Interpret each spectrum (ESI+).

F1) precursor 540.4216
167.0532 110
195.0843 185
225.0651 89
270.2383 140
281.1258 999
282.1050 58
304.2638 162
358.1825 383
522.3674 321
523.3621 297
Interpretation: Tentative composition C31H58NO6+. A better scan would help confirm this. It comes off at 1302 s.

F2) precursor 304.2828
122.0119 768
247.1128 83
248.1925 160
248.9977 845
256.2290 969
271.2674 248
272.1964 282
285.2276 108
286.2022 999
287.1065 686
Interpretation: Tentative composition C17H38NO3+. A better scan would help confirm this. Some main peaks are unassigned, so the spectrum may be mixed. It comes off at 1215 s.

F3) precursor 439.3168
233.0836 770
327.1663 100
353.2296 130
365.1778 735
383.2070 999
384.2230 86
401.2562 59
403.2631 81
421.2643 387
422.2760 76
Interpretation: Tentative composition C29H43O3+. A better scan would help confirm this. Some main peaks are unassigned, so the spectrum may be mixed. It comes off at 1268 s.

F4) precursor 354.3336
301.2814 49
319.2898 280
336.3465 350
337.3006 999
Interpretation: Tentative composition C22H44NO2+. A better scan would help confirm this. It comes off at 1264 s.

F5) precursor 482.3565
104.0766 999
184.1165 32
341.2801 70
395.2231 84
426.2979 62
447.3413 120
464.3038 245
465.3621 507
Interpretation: Composition C24H53NO6P+; not identified further. A better scan would help confirm this. Some main peaks are unassigned, so the spectrum may be mixed. It comes off at 1177 s.

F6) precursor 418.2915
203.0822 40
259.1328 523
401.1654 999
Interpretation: Tentative composition C25H40NO4+. A better scan would help confirm this. Some main peaks are unassigned, so the spectrum may be mixed. It comes off at 1188 s.

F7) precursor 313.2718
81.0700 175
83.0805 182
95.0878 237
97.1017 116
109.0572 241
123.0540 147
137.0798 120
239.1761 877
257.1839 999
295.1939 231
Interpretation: Tentative composition C19H37O3+. Some main peaks are unassigned, so the spectrum may be mixed. It comes off at 1310 s.

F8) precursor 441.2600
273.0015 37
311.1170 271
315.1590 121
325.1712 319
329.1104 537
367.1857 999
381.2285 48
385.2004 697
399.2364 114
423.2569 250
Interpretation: Composition C27H37O5+; not identified further. A better scan would help confirm this. Some main peaks are unassigned, so the spectrum may be mixed. It comes off at 1224 s.

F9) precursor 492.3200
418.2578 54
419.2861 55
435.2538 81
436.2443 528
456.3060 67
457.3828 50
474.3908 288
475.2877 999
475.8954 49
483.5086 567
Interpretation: Tentative composition C28H47NO4P+. This ion alone may not settle the call. Some main peaks are unassigned, so the spectrum may be mixed. It comes off at 1289 s.

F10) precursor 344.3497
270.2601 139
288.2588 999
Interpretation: Tentative composition C21H46NO2+. Some main peaks are unassigned, so the spectrum may be mixed. It comes off at 1351 s.

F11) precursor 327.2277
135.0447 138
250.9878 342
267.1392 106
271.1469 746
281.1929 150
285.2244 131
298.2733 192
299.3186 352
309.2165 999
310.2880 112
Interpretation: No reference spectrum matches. No confident formula. Losses from the precursor: H2O to 309.2165. It comes off at 1288 s.

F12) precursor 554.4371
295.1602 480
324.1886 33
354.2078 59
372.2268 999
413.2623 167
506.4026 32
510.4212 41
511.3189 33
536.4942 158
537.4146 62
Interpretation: Composition C32H60NO6+; not identified further. A better scan would help confirm this. Some main peaks are unassigned, so the spectrum may be mixed. It comes off at 1206 s.

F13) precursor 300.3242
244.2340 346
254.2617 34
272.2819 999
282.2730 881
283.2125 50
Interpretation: Tentative composition C19H42NO+. A better scan would help confirm this. Some main peaks are unassigned, so the spectrum may be mixed. It comes off at 1222 s.

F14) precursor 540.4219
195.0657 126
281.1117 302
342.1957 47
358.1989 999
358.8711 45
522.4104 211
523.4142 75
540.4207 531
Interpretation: Tentative composition C31H58NO6+. A better scan would help confirm this. Some main peaks are unassigned, so the spectrum may be mixed. It comes off at 1170 s.

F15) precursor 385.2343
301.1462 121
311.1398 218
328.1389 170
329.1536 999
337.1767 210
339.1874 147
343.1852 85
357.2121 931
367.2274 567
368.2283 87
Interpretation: Tentative composition C24H33O4+. Some main peaks are unassigned, so the spectrum may be mixed. It comes off at 1207 s.

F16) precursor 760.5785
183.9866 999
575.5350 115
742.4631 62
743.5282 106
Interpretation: Tentative composition C42H83NO8P+. It comes off at 1193 s.

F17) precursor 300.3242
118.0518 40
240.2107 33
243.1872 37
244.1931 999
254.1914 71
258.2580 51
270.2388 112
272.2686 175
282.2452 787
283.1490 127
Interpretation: Tentative composition C19H42NO+. A better scan would help confirm this. Some main peaks are unassigned, so the spectrum may be mixed. It comes off at 1346 s.

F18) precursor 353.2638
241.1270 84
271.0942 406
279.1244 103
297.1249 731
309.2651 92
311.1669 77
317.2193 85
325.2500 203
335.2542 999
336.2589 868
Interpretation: Tentative composition C19H38NaO4+. This ion alone may not settle the call. It comes off at 1336 s.

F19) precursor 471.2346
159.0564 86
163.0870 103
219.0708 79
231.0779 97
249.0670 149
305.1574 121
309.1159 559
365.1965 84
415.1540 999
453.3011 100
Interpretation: Composition C27H35O7+; not identified further. A better scan would help confirm this. Some main peaks are unassigned, so the spectrum may be mixed. It comes off at 1168 s.

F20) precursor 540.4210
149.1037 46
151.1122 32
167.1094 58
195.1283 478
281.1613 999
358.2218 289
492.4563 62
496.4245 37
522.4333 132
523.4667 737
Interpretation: Tentative composition C31H58NO6+. A better scan would help confirm this. It comes off at 1232 s.

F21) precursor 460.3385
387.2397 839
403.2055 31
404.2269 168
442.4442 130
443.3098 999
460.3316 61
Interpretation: Tentative composition C28H46NO4+. A better scan would help confirm this. It comes off at 1272 s.

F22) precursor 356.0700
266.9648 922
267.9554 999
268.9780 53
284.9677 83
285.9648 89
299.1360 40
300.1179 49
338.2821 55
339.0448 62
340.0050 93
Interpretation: Reads as inorganic or metal-containing ion. A better scan would help confirm this. (p = 0.78). It comes off at 1185 s.

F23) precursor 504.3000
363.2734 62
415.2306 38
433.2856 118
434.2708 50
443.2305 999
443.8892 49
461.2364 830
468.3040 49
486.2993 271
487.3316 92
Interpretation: Tentative composition C23H48NNaO7P+. A better scan would help confirm this. Some main peaks are unassigned, so the spectrum may be mixed. It comes off at 1328 s.

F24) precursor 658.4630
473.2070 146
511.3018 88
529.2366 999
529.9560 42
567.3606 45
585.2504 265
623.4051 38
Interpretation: Composition C39H64NO7+; not identified further. A better scan would help confirm this. Some main peaks are unassigned, so the spectrum may be mixed. It comes off at 1308 s.

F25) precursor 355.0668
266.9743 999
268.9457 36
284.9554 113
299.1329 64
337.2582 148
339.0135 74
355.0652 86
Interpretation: Reads as inorganic or metal-containing ion. A better scan would help confirm this. (p = 0.78). It comes off at 1190 s.

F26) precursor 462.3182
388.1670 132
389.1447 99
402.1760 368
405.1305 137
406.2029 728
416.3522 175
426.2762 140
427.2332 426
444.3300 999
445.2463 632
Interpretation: Tentative composition C27H44NO5+. A better scan would help confirm this. Some main peaks are unassigned, so the spectrum may be mixed. It comes off at 1287 s.

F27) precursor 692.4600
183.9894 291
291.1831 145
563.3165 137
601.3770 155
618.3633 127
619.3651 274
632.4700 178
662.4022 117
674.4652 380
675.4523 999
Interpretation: Tentative composition C41H62N3O6+. A better scan would help confirm this. It comes off at 1195 s.

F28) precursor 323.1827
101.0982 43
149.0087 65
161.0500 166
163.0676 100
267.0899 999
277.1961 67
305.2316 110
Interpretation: Tentative composition C18H27O5+. A better scan would help confirm this. Some main peaks are unassigned, so the spectrum may be mixed. It comes off at 1173 s.

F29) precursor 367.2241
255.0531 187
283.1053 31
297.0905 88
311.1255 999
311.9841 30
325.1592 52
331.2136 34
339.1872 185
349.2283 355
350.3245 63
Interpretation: Tentative composition C24H31O3+. This ion alone may not settle the call. Some main peaks are unassigned, so the spectrum may be mixed. It comes off at 1202 s.

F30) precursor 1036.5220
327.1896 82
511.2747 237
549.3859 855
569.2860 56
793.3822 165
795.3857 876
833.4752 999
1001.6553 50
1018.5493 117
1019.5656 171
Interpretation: Tentative composition C49H82NO22+. A better scan would help confirm this. It comes off at 1180 s.

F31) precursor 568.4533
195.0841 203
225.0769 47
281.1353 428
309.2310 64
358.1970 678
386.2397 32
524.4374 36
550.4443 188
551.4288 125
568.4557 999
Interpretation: Tentative composition C33H62NO6+. A better scan would help confirm this. It comes off at 1334 s.

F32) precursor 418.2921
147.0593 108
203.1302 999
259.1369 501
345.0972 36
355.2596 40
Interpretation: Tentative composition C25H40NO4+. A better scan would help confirm this. It comes off at 1249 s.

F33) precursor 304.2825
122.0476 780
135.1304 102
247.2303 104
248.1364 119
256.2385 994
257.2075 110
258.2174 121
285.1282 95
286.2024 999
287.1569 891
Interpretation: Tentative composition C17H38NO3+. A better scan would help confirm this. It comes off at 1278 s.

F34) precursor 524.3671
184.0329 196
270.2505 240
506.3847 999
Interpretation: Tentative composition C26H55NO7P+. Some main peaks are unassigned, so the spectrum may be mixed. It comes off at 1279 s.

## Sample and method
Organism or sample type: Homo sapiens
Acquired on: LTQ Orbitrap Velos
Preparation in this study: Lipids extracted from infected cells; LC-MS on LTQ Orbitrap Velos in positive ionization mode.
Time: 12 h post-infection
Dose: MOI 5
Method: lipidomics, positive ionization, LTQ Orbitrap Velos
Material: cells
Treatment: icSARS-CoV infection
Strain: 2B4
Dataset: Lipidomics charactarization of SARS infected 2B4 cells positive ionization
